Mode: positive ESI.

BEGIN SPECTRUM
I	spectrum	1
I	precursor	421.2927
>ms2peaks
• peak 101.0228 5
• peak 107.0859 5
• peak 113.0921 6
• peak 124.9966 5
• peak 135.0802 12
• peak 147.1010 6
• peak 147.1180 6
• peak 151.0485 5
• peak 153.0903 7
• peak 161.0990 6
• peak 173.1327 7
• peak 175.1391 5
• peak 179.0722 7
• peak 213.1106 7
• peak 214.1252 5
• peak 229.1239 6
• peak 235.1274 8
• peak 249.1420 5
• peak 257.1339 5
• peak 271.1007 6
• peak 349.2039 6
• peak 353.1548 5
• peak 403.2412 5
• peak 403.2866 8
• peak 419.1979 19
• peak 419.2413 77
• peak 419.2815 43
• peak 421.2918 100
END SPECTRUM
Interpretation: Small ions: 173.1327 C13H17+, 107.0859 C8H11+, 101.0228 C4H5O3+. No formula scored well. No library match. RT = 4.3 min

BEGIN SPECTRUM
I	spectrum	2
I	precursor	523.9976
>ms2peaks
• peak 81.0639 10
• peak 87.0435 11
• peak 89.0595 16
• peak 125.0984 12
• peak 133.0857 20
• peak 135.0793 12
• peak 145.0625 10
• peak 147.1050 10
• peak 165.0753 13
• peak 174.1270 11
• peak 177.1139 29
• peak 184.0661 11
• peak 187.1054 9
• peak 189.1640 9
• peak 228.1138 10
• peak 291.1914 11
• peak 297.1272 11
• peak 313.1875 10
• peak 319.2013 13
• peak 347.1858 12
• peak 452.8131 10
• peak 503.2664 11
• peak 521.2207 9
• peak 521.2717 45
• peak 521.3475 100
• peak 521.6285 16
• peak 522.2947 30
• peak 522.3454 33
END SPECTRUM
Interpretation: Ion formula probably C10H17N5O14P3+. Some main peaks are unassigned, so the spectrum may be mixed. RT = 4.4 min

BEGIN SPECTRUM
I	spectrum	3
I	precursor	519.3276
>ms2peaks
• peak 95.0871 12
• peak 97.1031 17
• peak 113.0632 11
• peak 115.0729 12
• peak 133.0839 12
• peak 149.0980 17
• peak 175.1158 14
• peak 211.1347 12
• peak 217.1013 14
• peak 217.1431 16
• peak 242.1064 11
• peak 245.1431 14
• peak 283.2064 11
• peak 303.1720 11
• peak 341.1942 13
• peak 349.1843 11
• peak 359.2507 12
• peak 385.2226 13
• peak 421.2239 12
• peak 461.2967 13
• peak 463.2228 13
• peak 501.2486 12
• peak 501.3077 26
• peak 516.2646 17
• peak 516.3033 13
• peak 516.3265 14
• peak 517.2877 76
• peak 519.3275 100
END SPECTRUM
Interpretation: Ion formula probably C28H48NaO7+. This scan alone may not settle the call. RT = 4.5 min

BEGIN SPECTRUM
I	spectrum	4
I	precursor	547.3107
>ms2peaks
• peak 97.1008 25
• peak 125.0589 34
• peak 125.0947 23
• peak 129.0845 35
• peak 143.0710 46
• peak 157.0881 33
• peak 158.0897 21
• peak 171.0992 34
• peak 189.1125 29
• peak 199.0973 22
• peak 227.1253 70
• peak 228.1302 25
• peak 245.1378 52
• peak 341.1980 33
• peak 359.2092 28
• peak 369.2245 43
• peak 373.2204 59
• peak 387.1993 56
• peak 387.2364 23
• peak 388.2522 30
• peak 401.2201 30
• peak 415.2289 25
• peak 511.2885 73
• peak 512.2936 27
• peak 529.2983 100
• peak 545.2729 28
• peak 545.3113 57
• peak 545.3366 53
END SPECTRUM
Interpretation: Mass differences fit 2 H2O to 511.2885. Small ions: 143.0710 C7H11O3+, 97.1008 C7H13+. No formula scored well. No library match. RT = 4.6 min

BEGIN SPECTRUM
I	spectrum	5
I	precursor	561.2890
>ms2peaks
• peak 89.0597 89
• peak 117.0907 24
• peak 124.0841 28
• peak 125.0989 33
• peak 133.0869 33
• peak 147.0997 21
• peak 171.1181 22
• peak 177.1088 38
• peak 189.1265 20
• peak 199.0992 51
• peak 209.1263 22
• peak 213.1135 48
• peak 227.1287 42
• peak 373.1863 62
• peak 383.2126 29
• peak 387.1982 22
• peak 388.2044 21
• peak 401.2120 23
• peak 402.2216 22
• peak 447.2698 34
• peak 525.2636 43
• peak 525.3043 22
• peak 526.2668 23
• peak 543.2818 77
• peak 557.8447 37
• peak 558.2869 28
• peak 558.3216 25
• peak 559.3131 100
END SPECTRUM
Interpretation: Small ions: 89.0597 C4H9O2+. Commonly read as 89.0597 (polyethylene glycol unit), though other structures fit. No formula scored well. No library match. RT = 4.5 min

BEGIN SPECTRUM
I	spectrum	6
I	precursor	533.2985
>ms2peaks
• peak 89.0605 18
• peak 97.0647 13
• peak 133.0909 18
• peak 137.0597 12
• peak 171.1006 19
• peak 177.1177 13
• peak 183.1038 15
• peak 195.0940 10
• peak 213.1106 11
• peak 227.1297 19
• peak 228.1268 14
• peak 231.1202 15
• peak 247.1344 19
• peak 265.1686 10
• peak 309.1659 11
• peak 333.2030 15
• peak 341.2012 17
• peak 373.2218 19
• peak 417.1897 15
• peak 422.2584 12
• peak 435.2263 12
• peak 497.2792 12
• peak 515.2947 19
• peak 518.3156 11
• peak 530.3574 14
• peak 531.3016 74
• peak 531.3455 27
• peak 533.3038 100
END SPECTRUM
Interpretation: Mass differences fit 2 H2O to 497.2792. Small ions: 97.0647 C6H9O+. No formula scored well. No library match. RT = 4.4 min

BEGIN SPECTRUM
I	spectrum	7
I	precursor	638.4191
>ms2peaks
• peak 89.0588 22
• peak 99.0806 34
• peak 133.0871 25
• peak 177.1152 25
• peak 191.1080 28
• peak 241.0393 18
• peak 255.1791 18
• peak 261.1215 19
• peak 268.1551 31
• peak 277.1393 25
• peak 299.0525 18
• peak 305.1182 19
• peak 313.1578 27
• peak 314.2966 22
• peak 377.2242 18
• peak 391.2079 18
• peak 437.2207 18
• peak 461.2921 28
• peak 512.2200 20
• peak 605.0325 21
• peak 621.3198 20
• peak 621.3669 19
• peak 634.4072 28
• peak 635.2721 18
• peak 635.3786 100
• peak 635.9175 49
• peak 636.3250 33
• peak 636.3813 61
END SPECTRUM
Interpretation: Small ions: 99.0806 C6H11O+. No formula scored well. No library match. RT = 4.5 min

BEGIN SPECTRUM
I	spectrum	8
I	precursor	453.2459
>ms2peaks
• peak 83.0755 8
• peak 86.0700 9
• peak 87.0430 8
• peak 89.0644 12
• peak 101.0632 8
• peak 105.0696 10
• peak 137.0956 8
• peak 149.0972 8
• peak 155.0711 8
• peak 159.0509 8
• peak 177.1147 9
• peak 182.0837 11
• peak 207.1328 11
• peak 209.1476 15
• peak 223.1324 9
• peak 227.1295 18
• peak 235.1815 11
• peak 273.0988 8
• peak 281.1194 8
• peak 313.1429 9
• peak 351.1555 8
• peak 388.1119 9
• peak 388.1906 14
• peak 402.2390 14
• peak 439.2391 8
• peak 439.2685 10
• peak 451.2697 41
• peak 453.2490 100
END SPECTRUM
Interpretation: Small ions: 155.0711 C8H11O3+, 105.0696 C8H9+. No formula scored well. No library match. RT = 4.5 min

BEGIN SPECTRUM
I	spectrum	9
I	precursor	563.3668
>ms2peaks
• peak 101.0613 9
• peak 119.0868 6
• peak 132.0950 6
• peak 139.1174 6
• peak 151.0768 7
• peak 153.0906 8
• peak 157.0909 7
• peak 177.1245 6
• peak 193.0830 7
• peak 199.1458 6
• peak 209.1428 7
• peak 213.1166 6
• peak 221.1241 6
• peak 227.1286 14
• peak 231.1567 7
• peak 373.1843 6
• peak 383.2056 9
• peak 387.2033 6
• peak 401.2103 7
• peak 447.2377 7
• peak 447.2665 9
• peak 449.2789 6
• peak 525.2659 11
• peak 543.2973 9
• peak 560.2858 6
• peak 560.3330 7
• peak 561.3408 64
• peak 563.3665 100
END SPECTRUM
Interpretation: No formula scored well. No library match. RT = 4.6 min

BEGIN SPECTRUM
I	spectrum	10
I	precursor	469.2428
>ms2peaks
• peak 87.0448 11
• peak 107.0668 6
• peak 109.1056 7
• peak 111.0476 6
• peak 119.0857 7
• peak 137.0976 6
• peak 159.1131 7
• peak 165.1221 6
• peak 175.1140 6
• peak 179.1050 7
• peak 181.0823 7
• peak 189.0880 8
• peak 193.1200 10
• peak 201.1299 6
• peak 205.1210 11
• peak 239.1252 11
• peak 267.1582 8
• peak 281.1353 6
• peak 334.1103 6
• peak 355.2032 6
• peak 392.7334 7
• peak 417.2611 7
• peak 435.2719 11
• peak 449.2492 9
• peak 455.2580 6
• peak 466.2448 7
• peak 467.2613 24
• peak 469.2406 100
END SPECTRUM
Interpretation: Ion formula probably C23H34N4NaO5+. Another ion of the same compound would help confirm this. RT = 4.4 min

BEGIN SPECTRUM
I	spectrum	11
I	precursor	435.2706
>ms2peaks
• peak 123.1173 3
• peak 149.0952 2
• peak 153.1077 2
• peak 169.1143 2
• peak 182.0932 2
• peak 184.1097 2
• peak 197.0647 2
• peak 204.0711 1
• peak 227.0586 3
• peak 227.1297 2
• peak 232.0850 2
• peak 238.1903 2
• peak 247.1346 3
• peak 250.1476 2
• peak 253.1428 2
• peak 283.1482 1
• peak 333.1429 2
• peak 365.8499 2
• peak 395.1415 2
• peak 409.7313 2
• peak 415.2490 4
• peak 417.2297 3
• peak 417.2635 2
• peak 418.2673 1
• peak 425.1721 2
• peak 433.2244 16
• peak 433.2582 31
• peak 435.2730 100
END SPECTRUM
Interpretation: Ion formula probably C23H40NaO6+. This scan alone may not settle the call. RT = 4.4 min

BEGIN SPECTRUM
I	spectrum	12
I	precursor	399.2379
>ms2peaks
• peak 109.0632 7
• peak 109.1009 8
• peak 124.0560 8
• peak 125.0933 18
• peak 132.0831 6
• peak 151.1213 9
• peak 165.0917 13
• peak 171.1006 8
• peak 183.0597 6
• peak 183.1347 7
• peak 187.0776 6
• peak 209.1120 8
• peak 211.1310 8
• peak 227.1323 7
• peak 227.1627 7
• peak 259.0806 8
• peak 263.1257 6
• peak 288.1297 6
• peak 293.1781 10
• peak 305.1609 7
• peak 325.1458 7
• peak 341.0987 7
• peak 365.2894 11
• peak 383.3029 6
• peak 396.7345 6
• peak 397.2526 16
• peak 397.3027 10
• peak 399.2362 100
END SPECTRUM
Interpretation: Ion formula probably C21H35O7+. RT = 4.4 min

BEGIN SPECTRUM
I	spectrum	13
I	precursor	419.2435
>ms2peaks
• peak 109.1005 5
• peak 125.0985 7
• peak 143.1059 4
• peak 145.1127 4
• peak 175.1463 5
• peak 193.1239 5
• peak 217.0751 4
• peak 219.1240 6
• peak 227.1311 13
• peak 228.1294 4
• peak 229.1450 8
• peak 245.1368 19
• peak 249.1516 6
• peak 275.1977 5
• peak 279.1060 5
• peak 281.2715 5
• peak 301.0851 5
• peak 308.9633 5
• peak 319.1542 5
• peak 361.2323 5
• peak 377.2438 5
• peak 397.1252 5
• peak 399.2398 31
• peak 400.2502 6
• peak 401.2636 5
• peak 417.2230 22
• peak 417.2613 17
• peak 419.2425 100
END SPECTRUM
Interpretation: Small ions: 109.1005 C8H13+. No formula scored well. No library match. RT = 4.5 min

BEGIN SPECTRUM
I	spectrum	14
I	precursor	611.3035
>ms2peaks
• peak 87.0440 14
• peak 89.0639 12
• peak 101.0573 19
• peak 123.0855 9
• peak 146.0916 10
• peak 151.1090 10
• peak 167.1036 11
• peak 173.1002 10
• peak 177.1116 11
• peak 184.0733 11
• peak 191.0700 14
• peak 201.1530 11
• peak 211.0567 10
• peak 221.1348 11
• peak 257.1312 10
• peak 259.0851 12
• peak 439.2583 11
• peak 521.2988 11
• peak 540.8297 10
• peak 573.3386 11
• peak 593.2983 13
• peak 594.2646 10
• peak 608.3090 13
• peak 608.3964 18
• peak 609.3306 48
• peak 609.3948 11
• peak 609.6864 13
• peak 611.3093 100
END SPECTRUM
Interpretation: Small ions: 87.0440 C4H7O2+. No formula scored well. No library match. RT = 4.5 min

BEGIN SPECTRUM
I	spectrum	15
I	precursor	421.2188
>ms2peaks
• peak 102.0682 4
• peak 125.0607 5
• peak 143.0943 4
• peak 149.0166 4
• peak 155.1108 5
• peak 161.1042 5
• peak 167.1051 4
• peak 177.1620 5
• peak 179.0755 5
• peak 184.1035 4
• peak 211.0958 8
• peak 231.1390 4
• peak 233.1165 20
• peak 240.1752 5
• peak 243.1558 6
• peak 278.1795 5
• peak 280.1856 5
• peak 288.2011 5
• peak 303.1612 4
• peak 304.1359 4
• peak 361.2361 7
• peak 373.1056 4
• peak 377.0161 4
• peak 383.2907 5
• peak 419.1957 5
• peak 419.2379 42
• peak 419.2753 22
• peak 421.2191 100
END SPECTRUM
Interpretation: Ion formula probably C21H34NaO7+. This scan alone may not settle the call. RT = 4.4 min

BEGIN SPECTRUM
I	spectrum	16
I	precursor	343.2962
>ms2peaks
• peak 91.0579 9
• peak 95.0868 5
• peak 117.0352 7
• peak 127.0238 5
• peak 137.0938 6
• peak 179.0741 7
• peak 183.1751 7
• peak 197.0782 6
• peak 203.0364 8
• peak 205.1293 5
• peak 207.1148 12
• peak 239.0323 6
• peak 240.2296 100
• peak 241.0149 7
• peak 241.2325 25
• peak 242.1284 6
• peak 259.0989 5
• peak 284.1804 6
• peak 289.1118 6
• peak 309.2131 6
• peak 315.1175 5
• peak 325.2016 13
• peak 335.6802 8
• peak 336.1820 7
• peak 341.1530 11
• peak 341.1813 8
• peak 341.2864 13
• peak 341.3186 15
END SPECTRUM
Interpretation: Ion formula probably C19H39N2O3+. Some main peaks are unassigned, so the spectrum may be mixed. RT = 4.6 min

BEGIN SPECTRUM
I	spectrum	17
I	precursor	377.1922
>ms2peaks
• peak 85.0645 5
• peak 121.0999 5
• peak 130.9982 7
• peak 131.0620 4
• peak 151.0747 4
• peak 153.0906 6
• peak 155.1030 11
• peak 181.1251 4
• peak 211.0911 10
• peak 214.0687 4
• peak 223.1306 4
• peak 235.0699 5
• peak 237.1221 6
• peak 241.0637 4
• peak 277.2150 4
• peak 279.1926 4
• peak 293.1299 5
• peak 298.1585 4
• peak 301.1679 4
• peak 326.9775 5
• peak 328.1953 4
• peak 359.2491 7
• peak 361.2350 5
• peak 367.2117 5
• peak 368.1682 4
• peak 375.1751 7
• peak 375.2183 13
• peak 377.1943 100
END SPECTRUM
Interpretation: Ion formula probably C19H30NaO6+. Another ion of the same compound would help confirm this. RT = 4.5 min

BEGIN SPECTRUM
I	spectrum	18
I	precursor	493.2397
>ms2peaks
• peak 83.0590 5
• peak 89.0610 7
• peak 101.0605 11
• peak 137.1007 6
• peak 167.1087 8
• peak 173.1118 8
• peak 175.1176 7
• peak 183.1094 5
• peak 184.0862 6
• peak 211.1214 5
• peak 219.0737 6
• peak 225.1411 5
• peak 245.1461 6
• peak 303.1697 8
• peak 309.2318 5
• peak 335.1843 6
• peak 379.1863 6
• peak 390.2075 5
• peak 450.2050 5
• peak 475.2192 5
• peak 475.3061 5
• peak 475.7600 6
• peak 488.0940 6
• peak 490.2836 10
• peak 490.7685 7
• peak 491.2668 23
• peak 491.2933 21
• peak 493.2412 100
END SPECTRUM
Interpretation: Ion formula probably C24H38NaO9+. Another ion of the same compound would help confirm this. RT = 4.6 min

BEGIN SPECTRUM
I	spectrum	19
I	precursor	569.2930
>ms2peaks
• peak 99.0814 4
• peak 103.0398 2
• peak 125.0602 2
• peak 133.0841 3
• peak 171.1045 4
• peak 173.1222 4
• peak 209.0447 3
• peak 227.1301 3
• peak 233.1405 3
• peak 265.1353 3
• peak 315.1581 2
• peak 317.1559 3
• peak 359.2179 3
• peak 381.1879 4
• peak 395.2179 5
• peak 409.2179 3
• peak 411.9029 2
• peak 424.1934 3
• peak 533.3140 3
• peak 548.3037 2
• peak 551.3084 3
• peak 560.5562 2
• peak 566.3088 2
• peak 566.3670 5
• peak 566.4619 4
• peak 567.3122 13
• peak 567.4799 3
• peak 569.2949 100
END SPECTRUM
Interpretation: Small ions: 125.0602 C7H9O2+, 103.0398 C4H7O3+. No formula scored well. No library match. RT = 4.6 min
